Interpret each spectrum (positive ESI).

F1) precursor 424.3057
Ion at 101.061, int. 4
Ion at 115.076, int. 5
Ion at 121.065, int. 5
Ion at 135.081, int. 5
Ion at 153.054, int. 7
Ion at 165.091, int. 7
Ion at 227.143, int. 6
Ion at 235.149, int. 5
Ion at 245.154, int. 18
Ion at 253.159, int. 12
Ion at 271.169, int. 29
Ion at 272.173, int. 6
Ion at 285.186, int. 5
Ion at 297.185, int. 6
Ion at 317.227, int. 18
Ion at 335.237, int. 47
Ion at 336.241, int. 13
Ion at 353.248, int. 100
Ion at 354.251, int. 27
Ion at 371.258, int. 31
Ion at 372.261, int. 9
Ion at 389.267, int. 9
[M+NH4]+ of C24H38O5; best candidate, uncertain: 7-Ketodeoxycholic acid, CC(CCC(=O)O)C1CCC2C3C(=O)CC4CC(O)CCC4(C)C3CC(O)C12C. Class: Steroids and steroid derivatives. Eluted at 484 s.
Chance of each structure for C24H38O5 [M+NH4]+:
  65% 7-Ketodeoxycholic acid, CC(CCC(=O)O)C1CCC2C3C(=O)CC4CC(O)CCC4(C)C3CC(O)C12C
  35% none of these
Peak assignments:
  m/z 371.258 C24H35O3+ (2 H2O + NH3 lost)
  m/z 353.248 C24H33O2+ (H9NO3 lost)
  m/z 335.237 C24H31O+ (H11NO4 lost)
  m/z 227.143 C16H19O+
  m/z 165.091 C10H13O2+
  m/z 153.054 C8H9O3+
  m/z 135.081 C9H11O+
  m/z 121.065 C8H9O+
  m/z 115.076 C6H11O2+
  m/z 101.061 C5H9O2+

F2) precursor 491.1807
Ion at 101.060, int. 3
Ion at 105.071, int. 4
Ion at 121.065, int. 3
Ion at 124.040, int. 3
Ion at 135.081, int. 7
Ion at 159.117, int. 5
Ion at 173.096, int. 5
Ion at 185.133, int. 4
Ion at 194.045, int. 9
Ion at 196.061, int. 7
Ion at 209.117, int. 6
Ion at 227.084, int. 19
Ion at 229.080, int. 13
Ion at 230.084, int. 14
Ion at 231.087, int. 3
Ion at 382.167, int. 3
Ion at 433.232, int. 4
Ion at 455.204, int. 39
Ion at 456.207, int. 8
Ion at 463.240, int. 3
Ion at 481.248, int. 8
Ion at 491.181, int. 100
Likely calcium adduct ion: CaC15H37N3O10S+. Eluted at 479 s.

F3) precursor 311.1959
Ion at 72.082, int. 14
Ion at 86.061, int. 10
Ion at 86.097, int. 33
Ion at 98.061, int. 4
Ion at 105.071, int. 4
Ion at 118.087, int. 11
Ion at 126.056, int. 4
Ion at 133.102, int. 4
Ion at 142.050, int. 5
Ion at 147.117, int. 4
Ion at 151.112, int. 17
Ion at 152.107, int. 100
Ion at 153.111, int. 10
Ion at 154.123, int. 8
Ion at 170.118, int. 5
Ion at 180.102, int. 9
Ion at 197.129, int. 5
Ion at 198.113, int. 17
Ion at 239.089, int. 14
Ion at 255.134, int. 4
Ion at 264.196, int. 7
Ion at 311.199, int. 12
Ion formula C16H27N2O4+; adduct and structure open. A better scan would help confirm this. Eluted at 476 s.
Peak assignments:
  m/z 311.199 C16H27N2O4+ precursor
  m/z 198.113 C10H16NO3+
  m/z 197.129 C10H17N2O2+
  m/z 180.102 C10H14NO2+
  m/z 170.118 C9H16NO2+
  m/z 154.123 C9H16NO+
  m/z 152.107 C9H14NO+
  m/z 151.112 C10H15O+
  m/z 147.117 C11H15+
  m/z 142.050 C6H8NO3+
  m/z 133.102 C10H13+
  m/z 118.087 C5H12NO2+
  m/z 86.097 C5H12N+
  m/z 86.061 C4H8NO+
  m/z 72.082 C4H10N+

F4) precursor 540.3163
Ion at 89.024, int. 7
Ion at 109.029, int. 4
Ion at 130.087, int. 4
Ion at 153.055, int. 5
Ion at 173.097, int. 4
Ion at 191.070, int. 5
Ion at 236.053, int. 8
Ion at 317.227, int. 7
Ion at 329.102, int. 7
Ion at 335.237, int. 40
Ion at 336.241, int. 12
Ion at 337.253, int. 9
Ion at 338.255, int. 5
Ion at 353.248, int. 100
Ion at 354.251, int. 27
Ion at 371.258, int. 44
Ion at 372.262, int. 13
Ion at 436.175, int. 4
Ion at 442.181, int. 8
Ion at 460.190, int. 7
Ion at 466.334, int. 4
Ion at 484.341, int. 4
Ion C28H46NO9+, likely [M+NH4]+ of C28H42O9; structure open. Some main peaks are unassigned, so the spectrum may be mixed. Eluted at 477 s.

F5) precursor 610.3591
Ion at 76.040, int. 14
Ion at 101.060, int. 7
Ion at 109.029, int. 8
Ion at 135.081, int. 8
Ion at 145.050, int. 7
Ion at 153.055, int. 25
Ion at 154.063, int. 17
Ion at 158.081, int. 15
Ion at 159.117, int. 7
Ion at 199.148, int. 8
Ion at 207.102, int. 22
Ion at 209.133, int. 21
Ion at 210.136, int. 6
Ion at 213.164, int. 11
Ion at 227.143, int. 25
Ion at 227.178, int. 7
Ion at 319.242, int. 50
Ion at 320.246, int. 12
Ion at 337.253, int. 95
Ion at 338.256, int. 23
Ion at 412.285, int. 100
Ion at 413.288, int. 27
Candidate ion formulas, none certain: C32H52NO10+ (97% of fragment height). Small ions: 159.117 C12H15+, 109.029 C6H5O2+, 101.060 C5H9O2+, 76.040 C2H6NO2+. Eluted at 479 s.

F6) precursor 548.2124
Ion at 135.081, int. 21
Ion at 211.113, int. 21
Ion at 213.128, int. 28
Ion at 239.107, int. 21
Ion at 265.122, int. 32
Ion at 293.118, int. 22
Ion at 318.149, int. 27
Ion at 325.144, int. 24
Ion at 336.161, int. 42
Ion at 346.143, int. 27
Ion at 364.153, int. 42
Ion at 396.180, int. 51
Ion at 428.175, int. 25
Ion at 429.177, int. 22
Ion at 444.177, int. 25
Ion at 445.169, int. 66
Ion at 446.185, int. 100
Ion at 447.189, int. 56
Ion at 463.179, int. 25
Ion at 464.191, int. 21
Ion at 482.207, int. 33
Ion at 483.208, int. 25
Best ion formula, uncertain: C27H34NO11+. Eluted at 478 s.
Peak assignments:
  m/z 464.191 C23H30NO9+ (C4H4O2 lost)
  m/z 446.185 C23H28NO8+
  m/z 445.169 C20H29O11+
  m/z 444.177 C24H28O8+•
  m/z 429.177 C20H29O10+
  m/z 396.180 C23H26NO5+
  m/z 346.143 C19H22O6+•
  m/z 336.161 C21H22NO3+
  m/z 325.144 C20H21O4+
  m/z 318.149 C21H20NO2+
  m/z 293.118 C19H17O3+
  m/z 265.122 C18H17O2+
  m/z 239.107 C16H15O2+
  m/z 213.128 C15H17O+
  m/z 211.113 C15H15O+
  m/z 135.081 C9H11O+

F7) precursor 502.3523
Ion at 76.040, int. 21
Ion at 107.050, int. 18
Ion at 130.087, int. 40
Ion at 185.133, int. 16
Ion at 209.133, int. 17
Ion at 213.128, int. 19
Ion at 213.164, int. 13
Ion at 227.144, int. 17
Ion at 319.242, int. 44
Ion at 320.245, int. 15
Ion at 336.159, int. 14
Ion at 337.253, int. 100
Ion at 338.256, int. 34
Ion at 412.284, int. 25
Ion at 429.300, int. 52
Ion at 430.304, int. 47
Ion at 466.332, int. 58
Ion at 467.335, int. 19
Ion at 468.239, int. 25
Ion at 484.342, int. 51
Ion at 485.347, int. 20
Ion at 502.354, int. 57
Mass differences fit H2O to 484.342, 2 H2O to 466.332. Small ions: 107.050 C7H7O+, 76.040 C2H6NO2+. Eluted at 483 s.

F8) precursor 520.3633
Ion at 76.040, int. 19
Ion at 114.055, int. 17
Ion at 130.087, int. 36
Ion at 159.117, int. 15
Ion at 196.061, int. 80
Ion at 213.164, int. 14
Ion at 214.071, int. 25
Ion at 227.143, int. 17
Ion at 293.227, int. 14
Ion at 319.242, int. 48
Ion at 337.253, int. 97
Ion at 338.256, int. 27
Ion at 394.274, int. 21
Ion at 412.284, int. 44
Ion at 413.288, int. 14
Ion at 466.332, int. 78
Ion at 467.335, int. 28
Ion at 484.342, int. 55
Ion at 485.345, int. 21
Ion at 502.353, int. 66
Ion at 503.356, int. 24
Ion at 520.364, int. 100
Best ion formula, uncertain: C30H50NO6+. This ion alone may not settle the call. Eluted at 483 s.
Peak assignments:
  m/z 520.364 C30H50NO6+ precursor
  m/z 502.353 C30H48NO5+ (H2O lost)
  m/z 484.342 C30H46NO4+ (2 H2O lost)
  m/z 466.332 C30H44NO3+ (3 H2O lost)
  m/z 412.284 C23H40O6+•
  m/z 394.274 C23H38O5+•
  m/z 227.143 C16H19O+
  m/z 214.071 C9H12NO5+
  m/z 213.164 C16H21+
  m/z 196.061 C9H10NO4+
  m/z 159.117 C12H15+
  m/z 130.087 C6H12NO2+
  m/z 114.055 C5H8NO2+
  m/z 76.040 C2H6NO2+

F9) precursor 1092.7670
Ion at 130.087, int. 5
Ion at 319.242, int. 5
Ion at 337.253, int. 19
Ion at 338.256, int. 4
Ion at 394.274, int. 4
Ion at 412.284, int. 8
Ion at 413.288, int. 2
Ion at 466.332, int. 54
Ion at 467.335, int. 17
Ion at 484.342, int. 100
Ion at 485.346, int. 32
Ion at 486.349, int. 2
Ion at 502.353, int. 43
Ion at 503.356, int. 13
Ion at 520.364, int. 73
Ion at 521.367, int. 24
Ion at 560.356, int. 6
Ion C60H106N3O14+, likely [2M+NH4]+ of C30H51NO7; structure open. This ion alone may not settle the call. Eluted at 485 s.
Peak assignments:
  m/z 337.253 C24H33O+
  m/z 319.242 C24H31+
  m/z 130.087 C6H12NO2+

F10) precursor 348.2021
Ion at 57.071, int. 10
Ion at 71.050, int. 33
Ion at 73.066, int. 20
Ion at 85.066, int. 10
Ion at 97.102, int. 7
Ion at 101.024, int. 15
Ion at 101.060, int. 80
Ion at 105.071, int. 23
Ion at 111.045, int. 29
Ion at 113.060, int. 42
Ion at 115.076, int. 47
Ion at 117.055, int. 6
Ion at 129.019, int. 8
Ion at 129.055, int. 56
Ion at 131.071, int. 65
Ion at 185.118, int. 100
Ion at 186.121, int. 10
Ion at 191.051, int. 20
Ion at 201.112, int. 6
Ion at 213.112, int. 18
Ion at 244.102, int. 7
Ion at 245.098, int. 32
Ion C16H30NO7+, likely [M+NH4]+ of C16H26O7; structure open. Eluted at 480 s.
Peak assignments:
  m/z 213.112 C11H17O4+
  m/z 201.112 C10H17O4+
  m/z 185.118 C10H17O3+
  m/z 131.071 C6H11O3+
  m/z 129.055 C6H9O3+
  m/z 129.019 C5H5O4+
  m/z 117.055 C5H9O3+
  m/z 115.076 C6H11O2+
  m/z 113.060 C6H9O2+
  m/z 111.045 C6H7O2+
  m/z 105.071 C8H9+
  m/z 101.060 C5H9O2+
  m/z 101.024 C4H5O3+
  m/z 97.102 C7H13+
  m/z 85.066 C5H9O+
  m/z 73.066 C4H9O+
  m/z 71.050 C4H7O+
  m/z 57.071 C4H9+

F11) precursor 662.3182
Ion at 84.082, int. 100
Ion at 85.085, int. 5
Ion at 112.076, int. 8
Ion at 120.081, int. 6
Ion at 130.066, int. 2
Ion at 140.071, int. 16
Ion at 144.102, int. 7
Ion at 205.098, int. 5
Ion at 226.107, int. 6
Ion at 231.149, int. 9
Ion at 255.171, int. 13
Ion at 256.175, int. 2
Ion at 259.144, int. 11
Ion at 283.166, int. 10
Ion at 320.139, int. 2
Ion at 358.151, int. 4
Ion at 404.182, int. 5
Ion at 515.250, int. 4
Best ion formula, uncertain: C35H44N5O8+. Class: Carboxylic acids and derivatives. Eluted at 478 s.
Peak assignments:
  m/z 515.250 C26H35N4O7+
  m/z 404.182 C20H26N3O6+
  m/z 283.166 C14H23N2O4+
  m/z 259.144 C15H19N2O2+
  m/z 255.171 C13H23N2O3+
  m/z 231.149 C14H19N2O+
  m/z 226.107 C11H16NO4+
  m/z 205.098 C11H13N2O2+
  m/z 144.102 C7H14NO2+
  m/z 140.071 C7H10NO2+
  m/z 120.081 C8H10N+
  m/z 112.076 C6H10NO+
  m/z 84.082 C5H10N+

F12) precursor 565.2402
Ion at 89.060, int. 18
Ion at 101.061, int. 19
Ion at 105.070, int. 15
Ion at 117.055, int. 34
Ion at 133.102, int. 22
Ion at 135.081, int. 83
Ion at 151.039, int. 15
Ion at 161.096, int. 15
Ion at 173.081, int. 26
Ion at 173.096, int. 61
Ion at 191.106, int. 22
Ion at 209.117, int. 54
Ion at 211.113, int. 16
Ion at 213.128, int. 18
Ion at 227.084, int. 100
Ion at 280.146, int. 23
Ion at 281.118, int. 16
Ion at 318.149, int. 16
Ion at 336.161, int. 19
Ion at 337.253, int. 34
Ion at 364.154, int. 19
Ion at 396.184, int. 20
Small ions: 133.102 C10H13+, 117.055 C5H9O3+, 105.070 C8H9+, 101.061 C5H9O2+, 89.060 C4H9O2+. Commonly read as 89.060 (polyethylene glycol unit), though other structures fit. Eluted at 479 s.

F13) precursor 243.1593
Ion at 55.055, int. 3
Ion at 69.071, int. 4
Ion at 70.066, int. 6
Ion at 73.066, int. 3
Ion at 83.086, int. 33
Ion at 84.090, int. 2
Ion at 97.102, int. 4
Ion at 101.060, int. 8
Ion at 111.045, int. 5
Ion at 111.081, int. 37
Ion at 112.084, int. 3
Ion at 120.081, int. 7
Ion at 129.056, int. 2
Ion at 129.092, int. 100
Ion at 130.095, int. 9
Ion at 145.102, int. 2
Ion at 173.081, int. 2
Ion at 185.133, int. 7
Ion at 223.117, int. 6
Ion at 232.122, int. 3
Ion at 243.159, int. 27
Ion C13H23O4+, likely [M+H]+ of C13H22O4; structure open. Eluted at 479 s.
Peak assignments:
  m/z 243.159 C13H23O4+ precursor
  m/z 129.092 C7H13O2+
  m/z 111.081 C7H11O+
  m/z 111.045 C6H7O2+
  m/z 101.060 C5H9O2+
  m/z 83.086 C6H11+
  m/z 69.071 C5H9+

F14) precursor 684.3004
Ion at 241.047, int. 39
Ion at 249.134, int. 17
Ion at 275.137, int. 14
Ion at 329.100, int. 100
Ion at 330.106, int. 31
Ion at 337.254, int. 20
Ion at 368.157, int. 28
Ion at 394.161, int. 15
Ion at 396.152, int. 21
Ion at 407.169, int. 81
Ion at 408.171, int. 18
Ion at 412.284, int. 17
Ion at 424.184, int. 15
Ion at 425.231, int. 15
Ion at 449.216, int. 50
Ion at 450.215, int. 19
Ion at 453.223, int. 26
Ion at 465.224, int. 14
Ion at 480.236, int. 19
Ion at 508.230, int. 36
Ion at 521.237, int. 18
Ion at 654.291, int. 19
Best ion formula, uncertain: C35H43N5NaO8+. This ion alone may not settle the call. Eluted at 478 s.
Peak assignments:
  m/z 654.291 C34H41N5NaO7+ (CH2O lost)
  m/z 521.237 C26H34N4NaO6+
  m/z 508.230 C27H35NNaO7+
  m/z 337.254 C24H33O+

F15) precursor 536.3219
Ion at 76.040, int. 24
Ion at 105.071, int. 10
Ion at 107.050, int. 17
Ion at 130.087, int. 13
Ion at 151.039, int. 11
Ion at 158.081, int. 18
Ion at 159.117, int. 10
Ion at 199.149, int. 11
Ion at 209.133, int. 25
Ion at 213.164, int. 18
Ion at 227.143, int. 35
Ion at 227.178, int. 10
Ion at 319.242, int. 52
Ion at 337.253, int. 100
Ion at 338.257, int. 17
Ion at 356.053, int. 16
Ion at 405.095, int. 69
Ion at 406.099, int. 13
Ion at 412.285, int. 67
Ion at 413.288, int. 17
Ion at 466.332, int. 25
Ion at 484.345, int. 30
Small ions: 159.117 C12H15+, 107.050 C7H7O+, 105.071 C8H9+, 76.040 C2H6NO2+. Eluted at 478 s.

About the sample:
Sample origin: Fusarium fujikuroi
Instrument: Q Exactive
Study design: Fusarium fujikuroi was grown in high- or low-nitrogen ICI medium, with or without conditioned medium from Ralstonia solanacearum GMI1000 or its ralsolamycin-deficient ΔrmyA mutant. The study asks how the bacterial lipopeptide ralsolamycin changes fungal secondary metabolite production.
Medium: low-nitrogen ICI medium (6 mM NH4NO3)
Treatment: unconditioned medium control
Material: culture extract
Dataset: Fusarium
